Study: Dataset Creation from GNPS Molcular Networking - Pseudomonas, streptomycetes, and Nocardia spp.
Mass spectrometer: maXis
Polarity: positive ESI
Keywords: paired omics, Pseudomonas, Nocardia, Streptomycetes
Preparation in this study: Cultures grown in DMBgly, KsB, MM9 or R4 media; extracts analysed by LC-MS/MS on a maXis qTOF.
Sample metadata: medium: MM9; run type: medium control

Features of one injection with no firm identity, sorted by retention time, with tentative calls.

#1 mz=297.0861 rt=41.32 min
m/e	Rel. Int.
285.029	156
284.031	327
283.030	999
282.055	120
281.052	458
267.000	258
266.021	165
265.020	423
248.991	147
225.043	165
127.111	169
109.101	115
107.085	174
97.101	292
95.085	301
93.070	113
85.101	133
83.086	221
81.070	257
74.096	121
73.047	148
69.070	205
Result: By mass alone: 107.085 C8H11+, 95.085 C7H11+, 93.070 C7H9+, 85.101 C6H13+, 83.086 C6H11+, 81.070 C6H9+, 74.096 C4H12N+, 69.070 C5H9+.

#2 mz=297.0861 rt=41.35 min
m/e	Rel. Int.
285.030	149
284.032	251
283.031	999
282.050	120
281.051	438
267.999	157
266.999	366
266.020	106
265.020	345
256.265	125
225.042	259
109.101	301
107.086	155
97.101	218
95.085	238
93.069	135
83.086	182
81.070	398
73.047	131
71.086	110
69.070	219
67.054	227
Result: By mass alone: 107.086 C8H11+, 95.085 C7H11+, 93.069 C7H9+, 83.086 C6H11+, 81.070 C6H9+, 71.086 C5H11+, 69.070 C5H9+, 67.054 C5H7+.

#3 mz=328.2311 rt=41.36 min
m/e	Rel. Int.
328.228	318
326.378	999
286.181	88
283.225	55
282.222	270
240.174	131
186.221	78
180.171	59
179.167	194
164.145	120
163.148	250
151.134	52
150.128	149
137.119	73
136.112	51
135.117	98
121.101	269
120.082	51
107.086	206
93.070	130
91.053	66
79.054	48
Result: Ion C21H30NO2+, likely [M+H]+ of C21H29NO2; structure open.
Assigned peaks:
m/z 79.054 C6H7+
m/z 93.070 C7H9+
m/z 107.086 C8H11+
m/z 120.082 C8H10N+
m/z 121.101 C9H13+
m/z 135.117 C10H15+ (loss of C11H15NO2)
m/z 136.112 C9H14N+ (loss of C12H16O2)
m/z 150.128 C10H16N+ (loss of C11H14O2)
m/z 163.148 C12H19+ (loss of C9H11NO2)
m/z 240.174 C17H22N+ (loss of C4H8O2)
m/z 282.222 C20H28N+ (loss of CH2O2)
m/z 286.181 C18H24NO2+ (loss of C3H6)
m/z 328.228 C21H30NO2+ precursor

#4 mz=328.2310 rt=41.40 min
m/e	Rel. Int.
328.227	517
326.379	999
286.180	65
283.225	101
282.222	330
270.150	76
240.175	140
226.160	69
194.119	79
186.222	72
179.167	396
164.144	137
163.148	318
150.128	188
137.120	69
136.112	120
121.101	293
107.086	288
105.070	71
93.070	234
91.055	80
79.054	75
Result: Ion C21H30NO2+, likely [M+H]+ of C21H29NO2; structure open.
Assigned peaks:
m/z 79.054 C6H7+
m/z 91.055 C7H7+
m/z 93.070 C7H9+
m/z 105.070 C8H9+
m/z 107.086 C8H11+
m/z 121.101 C9H13+
m/z 136.112 C9H14N+ (loss of C12H16O2)
m/z 150.128 C10H16N+ (loss of C11H14O2)
m/z 163.148 C12H19+ (loss of C9H11NO2)
m/z 164.144 C11H18N+ (loss of C10H12O2)
m/z 194.119 C11H16NO2+ (loss of C10H14)
m/z 226.160 C16H20N+ (loss of C5H10O2)
m/z 240.175 C17H22N+ (loss of C4H8O2)
m/z 270.150 C17H20NO2+ (loss of C4H10)
m/z 282.222 C20H28N+ (loss of CH2O2)
m/z 286.180 C18H24NO2+ (loss of C3H6)
m/z 328.227 C21H30NO2+ precursor

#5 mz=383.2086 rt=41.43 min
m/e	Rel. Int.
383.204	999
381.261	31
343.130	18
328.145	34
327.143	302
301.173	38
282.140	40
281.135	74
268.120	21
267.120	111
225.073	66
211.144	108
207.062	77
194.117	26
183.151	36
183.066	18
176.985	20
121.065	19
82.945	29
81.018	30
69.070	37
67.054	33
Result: Tentative composition C18H32NaO7+.

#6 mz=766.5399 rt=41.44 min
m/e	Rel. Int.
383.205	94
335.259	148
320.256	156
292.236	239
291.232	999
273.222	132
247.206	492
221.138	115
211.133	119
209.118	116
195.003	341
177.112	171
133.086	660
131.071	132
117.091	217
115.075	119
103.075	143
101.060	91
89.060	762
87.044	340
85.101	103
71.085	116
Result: Ion C39H76NO13+, likely [M+NH4]+ of C39H72O13; structure open. Likely class: Phenol ethers.
Possible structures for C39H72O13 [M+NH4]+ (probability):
CCCCCCCCCc1ccc(OCCOCCOCCOCCOCCOCCOCCOCCOCCOCCOCCOCCO)cc1 (38%)
something else (62%)
Assigned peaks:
m/z 71.085 C5H11+
m/z 85.101 C6H13+
m/z 87.044 C4H7O2+
m/z 89.060 C4H9O2+
m/z 101.060 C5H9O2+
m/z 103.075 C5H11O2+
m/z 115.075 C6H11O2+
m/z 117.091 C6H13O2+
m/z 131.071 C6H11O3+
m/z 133.086 C6H13O3+
m/z 177.112 C8H17O4+
m/z 209.118 C12H17O3+
m/z 211.133 C12H19O3+
m/z 221.138 C10H21O5+
m/z 247.206 C17H27O+
m/z 273.222 C19H29O+
m/z 291.232 C19H31O2+
m/z 335.259 C21H35O3+

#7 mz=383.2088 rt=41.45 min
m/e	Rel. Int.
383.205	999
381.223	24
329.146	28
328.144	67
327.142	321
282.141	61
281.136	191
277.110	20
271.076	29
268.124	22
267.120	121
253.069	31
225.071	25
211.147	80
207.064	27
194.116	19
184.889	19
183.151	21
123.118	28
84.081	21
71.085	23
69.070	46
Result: Tentatively Tributyl citrate, CCCCOC(=O)CC(O)(CC(=O)OCCCC)C(=O)OCCCC (C18H32O7, [M+Na]+).
Possible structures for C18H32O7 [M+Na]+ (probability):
Tributyl citrate, CCCCOC(=O)CC(O)(CC(=O)OCCCC)C(=O)OCCCC (58%)
something else (42%)
Assigned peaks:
m/z 69.070 C5H9+
m/z 71.085 C5H11+
m/z 253.069 C10H14NaO6+ (loss of C8H18O)
m/z 267.120 C12H20NaO5+ (loss of C6H12O2)
m/z 281.136 C13H22NaO5+ (loss of C5H10O2)
m/z 327.142 C14H24NaO7+ (loss of C4H8)
m/z 383.205 C18H32NaO7+ precursor

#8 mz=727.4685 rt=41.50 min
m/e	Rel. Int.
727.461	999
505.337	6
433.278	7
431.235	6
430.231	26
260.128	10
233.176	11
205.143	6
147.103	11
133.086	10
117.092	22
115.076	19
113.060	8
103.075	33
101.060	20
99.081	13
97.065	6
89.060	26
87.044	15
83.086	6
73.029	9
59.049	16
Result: By mass alone: 133.086 C6H13O3+, 117.092 C6H13O2+, 115.076 C6H11O2+, 113.060 C6H9O2+, 101.060 C5H9O2+, 99.081 C6H11O+, 97.065 C6H9O+, 89.060 C4H9O2+, 87.044 C4H7O2+, 83.086 C6H11+, 73.029 C3H5O2+, 59.049 C3H7O+. Possible markers: 133.086 (polyethylene glycol unit), 89.060 (polyethylene glycol unit).

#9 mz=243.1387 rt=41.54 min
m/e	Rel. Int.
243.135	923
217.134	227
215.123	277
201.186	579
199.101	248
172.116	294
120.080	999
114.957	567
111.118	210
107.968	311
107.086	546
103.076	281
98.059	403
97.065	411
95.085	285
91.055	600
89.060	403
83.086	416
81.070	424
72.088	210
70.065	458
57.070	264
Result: By mass alone: 107.086 C8H11+, 97.065 C6H9O+, 91.055 C7H7+, 83.086 C6H11+, 81.070 C6H9+, 70.065 C4H8N+, 57.070 C4H9+. Possible markers: 91.055 (benzyl or tropylium), 70.065 (proline immonium).

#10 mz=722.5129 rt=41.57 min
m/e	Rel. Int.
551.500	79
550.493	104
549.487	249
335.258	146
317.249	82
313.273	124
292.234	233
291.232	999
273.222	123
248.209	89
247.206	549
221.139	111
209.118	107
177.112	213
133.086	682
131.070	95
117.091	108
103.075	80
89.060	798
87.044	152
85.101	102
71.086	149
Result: [M+NH4]+ of C37H68O12; a weak lead is CCCCCCCCCc1ccc(OCCOCCOCCOCCOCCOCCOCCOCCOCCOCCOCCO)cc1 or something close to it.
Possible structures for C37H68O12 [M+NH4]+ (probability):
CCCCCCCCCc1ccc(OCCOCCOCCOCCOCCOCCOCCOCCOCCOCCOCCO)cc1 (26%)
CCCCCCC(C)(C)c1ccc(OCCOCCOCCOCCOCCOCCOCCOCCOCCOCCOCCO)cc1 (14%)
CCC(C)CCC(CC)c1ccc(OCCOCCOCCOCCOCCOCCOCCOCCOCCOCCOCCO)cc1 (3%)
something else (57%)
Assigned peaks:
m/z 71.086 C5H11+
m/z 85.101 C6H13+
m/z 87.044 C4H7O2+
m/z 89.060 C4H9O2+
m/z 103.075 C5H11O2+
m/z 117.091 C6H13O2+
m/z 131.070 C6H11O3+
m/z 133.086 C6H13O3+
m/z 177.112 C8H17O4+
m/z 209.118 C12H17O3+
m/z 221.139 C10H21O5+
m/z 247.206 C17H27O+
m/z 273.222 C19H29O+
m/z 291.232 C19H31O2+
m/z 313.273 C19H37O3+
m/z 335.258 C21H35O3+
m/z 549.487 C35H65O4+ (loss of C2H7NO8)

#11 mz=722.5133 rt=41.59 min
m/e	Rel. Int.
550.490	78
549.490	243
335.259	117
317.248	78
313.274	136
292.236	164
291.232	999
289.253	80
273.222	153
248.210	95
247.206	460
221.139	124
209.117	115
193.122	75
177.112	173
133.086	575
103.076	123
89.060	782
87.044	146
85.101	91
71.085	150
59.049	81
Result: [M+NH4]+ of C37H68O12; a weak lead is CCCCCCCCCc1ccc(OCCOCCOCCOCCOCCOCCOCCOCCOCCOCCOCCO)cc1 or something close to it.
Possible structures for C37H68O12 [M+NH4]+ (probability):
CCCCCCCCCc1ccc(OCCOCCOCCOCCOCCOCCOCCOCCOCCOCCOCCO)cc1 (26%)
CCCCCCC(C)(C)c1ccc(OCCOCCOCCOCCOCCOCCOCCOCCOCCOCCOCCO)cc1 (14%)
CCC(C)CCC(CC)c1ccc(OCCOCCOCCOCCOCCOCCOCCOCCOCCOCCOCCO)cc1 (3%)
something else (57%)
Assigned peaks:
m/z 59.049 C3H7O+
m/z 71.085 C5H11+
m/z 85.101 C6H13+
m/z 87.044 C4H7O2+
m/z 89.060 C4H9O2+
m/z 103.076 C5H11O2+
m/z 133.086 C6H13O3+
m/z 177.112 C8H17O4+
m/z 193.122 C12H17O2+
m/z 209.117 C12H17O3+
m/z 221.139 C10H21O5+
m/z 247.206 C17H27O+
m/z 273.222 C19H29O+
m/z 289.253 C20H33O+
m/z 291.232 C19H31O2+
m/z 313.274 C19H37O3+
m/z 317.248 C21H33O2+
m/z 335.259 C21H35O3+
m/z 549.490 C35H65O4+ (loss of C2H7NO8)

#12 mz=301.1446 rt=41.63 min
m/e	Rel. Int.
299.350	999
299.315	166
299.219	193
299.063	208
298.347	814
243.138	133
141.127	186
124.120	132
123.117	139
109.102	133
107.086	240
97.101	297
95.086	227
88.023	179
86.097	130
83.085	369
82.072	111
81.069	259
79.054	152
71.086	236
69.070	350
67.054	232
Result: By mass alone: 123.117 C9H15+, 109.102 C8H13+, 86.097 C5H12N+, 83.085 C6H11+, 79.054 C6H7+, 69.070 C5H9+, 67.054 C5H7+.

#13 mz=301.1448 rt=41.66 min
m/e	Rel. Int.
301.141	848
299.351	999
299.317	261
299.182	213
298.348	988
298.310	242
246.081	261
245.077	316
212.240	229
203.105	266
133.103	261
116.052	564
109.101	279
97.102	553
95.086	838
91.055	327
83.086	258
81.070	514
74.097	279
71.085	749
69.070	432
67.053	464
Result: Tentative composition C16H22NaO4+. This ion alone may not settle the call.

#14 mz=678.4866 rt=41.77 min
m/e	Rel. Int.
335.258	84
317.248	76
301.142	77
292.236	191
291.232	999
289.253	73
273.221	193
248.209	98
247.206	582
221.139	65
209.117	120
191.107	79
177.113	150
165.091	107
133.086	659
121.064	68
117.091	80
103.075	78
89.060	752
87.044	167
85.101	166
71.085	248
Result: [M+NH4]+ of C35H64O11; a weak lead is CCCCCCCCCc1ccc(OCCOCCOCCOCCOCCOCCOCCOCCOCCOCCO)cc1 or something close to it.
Possible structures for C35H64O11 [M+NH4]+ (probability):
CCCCCCCCCc1ccc(OCCOCCOCCOCCOCCOCCOCCOCCOCCOCCO)cc1 (27%)
CCCCCCC(C)(C)c1ccc(OCCOCCOCCOCCOCCOCCOCCOCCOCCOCCO)cc1 (16%)
CC(C)CC(C)CC(C)c1ccc(OCCOCCOCCOCCOCCOCCOCCOCCOCCOCCO)cc1 (4%)
something else (53%)
Assigned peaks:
m/z 71.085 C5H11+
m/z 85.101 C6H13+
m/z 87.044 C4H7O2+
m/z 89.060 C4H9O2+
m/z 103.075 C5H11O2+
m/z 117.091 C6H13O2+
m/z 121.064 C8H9O+
m/z 133.086 C6H13O3+
m/z 165.091 C10H13O2+
m/z 177.113 C8H17O4+
m/z 191.107 C12H15O2+
m/z 209.117 C12H17O3+
m/z 221.139 C10H21O5+
m/z 247.206 C17H27O+
m/z 273.221 C19H29O+
m/z 289.253 C20H33O+
m/z 291.232 C19H31O2+
m/z 317.248 C21H33O2+
m/z 335.258 C21H35O3+

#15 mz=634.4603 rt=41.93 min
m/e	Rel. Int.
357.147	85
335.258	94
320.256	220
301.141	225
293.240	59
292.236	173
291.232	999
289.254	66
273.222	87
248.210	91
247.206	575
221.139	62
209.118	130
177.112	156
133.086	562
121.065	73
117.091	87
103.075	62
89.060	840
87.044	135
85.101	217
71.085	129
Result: Tentatively Nonoxynol-9, CCCCCCCCCc1ccc(OCCOCCOCCOCCOCCOCCOCCOCCOCCO)cc1 (C33H60O10, [M+NH4]+). Likely class: Phenol ethers.
Possible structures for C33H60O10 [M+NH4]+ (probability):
Nonoxynol-9, CCCCCCCCCc1ccc(OCCOCCOCCOCCOCCOCCOCCOCCOCCO)cc1 (51%)
CCC(C)CCC(CC)c1ccc(OCCOCCOCCOCCOCCOCCOCCOCCOCCO)cc1 (7%)
CCC(C)CC(C)(CC)c1ccc(OCCOCCOCCOCCOCCOCCOCCOCCOCCO)cc1 (6%)
CCCCCCC(C)(C)c1ccc(OCCOCCOCCOCCOCCOCCOCCOCCOCCO)cc1 (5%)
something else (31%)
Assigned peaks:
m/z 71.085 C5H11+
m/z 85.101 C6H13+
m/z 87.044 C4H7O2+
m/z 89.060 C4H9O2+
m/z 103.075 C5H11O2+
m/z 117.091 C6H13O2+
m/z 121.065 C8H9O+
m/z 133.086 C6H13O3+
m/z 177.112 C8H17O4+
m/z 209.118 C12H17O3+
m/z 221.139 C10H21O5+
m/z 247.206 C17H27O+
m/z 273.222 C19H29O+
m/z 289.254 C20H33O+
m/z 291.232 C19H31O2+
m/z 335.258 C21H35O3+

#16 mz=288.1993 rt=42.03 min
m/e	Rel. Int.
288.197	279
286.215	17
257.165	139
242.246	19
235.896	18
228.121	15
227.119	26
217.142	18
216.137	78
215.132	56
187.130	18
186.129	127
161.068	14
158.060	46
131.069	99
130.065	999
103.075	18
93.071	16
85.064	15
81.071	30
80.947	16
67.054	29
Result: Ranked ion formulas (unconfirmed): C18H26NO2+ (36% of fragment height).

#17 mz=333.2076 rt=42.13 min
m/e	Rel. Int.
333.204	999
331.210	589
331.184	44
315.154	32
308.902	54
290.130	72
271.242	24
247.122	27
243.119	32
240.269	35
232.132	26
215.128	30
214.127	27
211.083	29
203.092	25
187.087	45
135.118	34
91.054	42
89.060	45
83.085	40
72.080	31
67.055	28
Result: By mass alone: 89.060 C4H9O2+, 83.085 C6H11+, 72.080 C4H10N+.

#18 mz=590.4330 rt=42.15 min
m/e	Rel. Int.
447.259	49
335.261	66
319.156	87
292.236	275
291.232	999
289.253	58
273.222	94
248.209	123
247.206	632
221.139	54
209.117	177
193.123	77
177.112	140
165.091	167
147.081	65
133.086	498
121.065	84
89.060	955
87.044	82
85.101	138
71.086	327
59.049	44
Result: [M+NH4]+ of C31H56O9; a weak lead is CCCCCCCCCc1ccc(OCCOCCOCCOCCOCCOCCOCCOCCO)cc1 or something close to it. Likely class: Phenol ethers.
Possible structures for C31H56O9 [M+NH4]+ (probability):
CCCCCCCCCc1ccc(OCCOCCOCCOCCOCCOCCOCCOCCO)cc1 (30%)
CCCCCCC(C)(C)c1ccc(OCCOCCOCCOCCOCCOCCOCCOCCO)cc1 (20%)
something else (50%)
Assigned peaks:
m/z 59.049 C3H7O+
m/z 71.086 C5H11+
m/z 85.101 C6H13+
m/z 87.044 C4H7O2+
m/z 121.065 C8H9O+
m/z 147.081 C10H11O+
m/z 165.091 C10H13O2+
m/z 193.123 C12H17O2+
m/z 209.117 C12H17O3+
m/z 247.206 C17H27O+
m/z 273.222 C19H29O+
m/z 289.253 C20H33O+
m/z 291.232 C19H31O2+
m/z 447.259 C22H39O9+ (loss of C9H21N)

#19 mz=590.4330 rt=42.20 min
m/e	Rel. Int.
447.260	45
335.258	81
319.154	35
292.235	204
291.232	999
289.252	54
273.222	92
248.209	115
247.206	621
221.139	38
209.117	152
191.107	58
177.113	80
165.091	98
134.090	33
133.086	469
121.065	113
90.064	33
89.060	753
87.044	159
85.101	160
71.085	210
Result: [M+NH4]+ of C31H56O9; a weak lead is CCCCCCCCCc1ccc(OCCOCCOCCOCCOCCOCCOCCOCCO)cc1 or something close to it. Likely class: Phenol ethers.
Possible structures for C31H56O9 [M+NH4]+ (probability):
CCCCCCCCCc1ccc(OCCOCCOCCOCCOCCOCCOCCOCCO)cc1 (30%)
CCCCCCC(C)(C)c1ccc(OCCOCCOCCOCCOCCOCCOCCOCCO)cc1 (20%)
something else (50%)
Assigned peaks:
m/z 71.085 C5H11+
m/z 85.101 C6H13+
m/z 87.044 C4H7O2+
m/z 121.065 C8H9O+
m/z 165.091 C10H13O2+
m/z 191.107 C12H15O2+
m/z 209.117 C12H17O3+
m/z 247.206 C17H27O+
m/z 273.222 C19H29O+
m/z 289.252 C20H33O+
m/z 291.232 C19H31O2+
m/z 447.260 C22H39O9+ (loss of C9H21N)

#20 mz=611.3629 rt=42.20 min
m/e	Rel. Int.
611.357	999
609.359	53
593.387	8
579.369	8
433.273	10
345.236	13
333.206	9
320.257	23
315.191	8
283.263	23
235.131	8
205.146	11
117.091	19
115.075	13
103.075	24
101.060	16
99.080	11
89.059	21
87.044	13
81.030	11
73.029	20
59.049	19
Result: Tentative composition C31H56KO9+. This ion alone may not settle the call.
Assigned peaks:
m/z 59.049 C3H7O+
m/z 73.029 C3H5O2+
m/z 87.044 C4H7O2+
m/z 99.080 C6H11O+
m/z 101.060 C5H9O2+
m/z 103.075 C5H11O2+
m/z 115.075 C6H11O2+
m/z 117.091 C6H13O2+
m/z 283.263 C18H35O2+
m/z 333.206 C20H29O4+
m/z 433.273 C24H42KO4+ (loss of C7H14O5)
m/z 611.357 C31H56KO9+ precursor

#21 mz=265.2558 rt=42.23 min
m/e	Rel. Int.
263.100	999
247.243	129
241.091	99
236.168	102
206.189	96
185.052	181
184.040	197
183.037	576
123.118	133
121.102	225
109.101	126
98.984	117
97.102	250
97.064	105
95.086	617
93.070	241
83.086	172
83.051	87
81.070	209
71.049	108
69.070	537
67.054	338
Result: Composition C18H33O+; not identified further. Likely class: Fatty Acyls.
Assigned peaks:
m/z 67.054 C5H7+ (loss of C13H26O)
m/z 69.070 C5H9+ (loss of C13H24O)
m/z 71.049 C4H7O+ (loss of C14H26)
m/z 81.070 C6H9+ (loss of C12H24O)
m/z 83.086 C6H11+ (loss of C12H22O)
m/z 93.070 C7H9+ (loss of C11H24O)
m/z 95.086 C7H11+ (loss of C11H22O)
m/z 97.064 C6H9O+ (loss of C12H24)
m/z 97.102 C7H13+ (loss of C11H20O)
m/z 109.101 C8H13+ (loss of C10H20O)
m/z 121.102 C9H13+ (loss of C9H20O)
m/z 123.118 C9H15+ (loss of C9H18O)

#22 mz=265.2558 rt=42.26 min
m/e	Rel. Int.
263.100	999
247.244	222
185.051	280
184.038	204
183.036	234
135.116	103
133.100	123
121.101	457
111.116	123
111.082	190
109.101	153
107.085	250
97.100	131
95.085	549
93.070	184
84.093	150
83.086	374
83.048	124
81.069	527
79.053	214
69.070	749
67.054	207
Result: Composition C18H33O+; not identified further. Likely class: Fatty Acyls.
Assigned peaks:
m/z 67.054 C5H7+ (loss of C13H26O)
m/z 69.070 C5H9+ (loss of C13H24O)
m/z 81.069 C6H9+ (loss of C12H24O)
m/z 83.048 C5H7O+ (loss of C13H26)
m/z 83.086 C6H11+ (loss of C12H22O)
m/z 93.070 C7H9+ (loss of C11H24O)
m/z 95.085 C7H11+ (loss of C11H22O)
m/z 97.100 C7H13+ (loss of C11H20O)
m/z 107.085 C8H11+ (loss of C10H22O)
m/z 109.101 C8H13+ (loss of C10H20O)
m/z 111.116 C8H15+ (loss of C10H18O)
m/z 121.101 C9H13+ (loss of C9H20O)
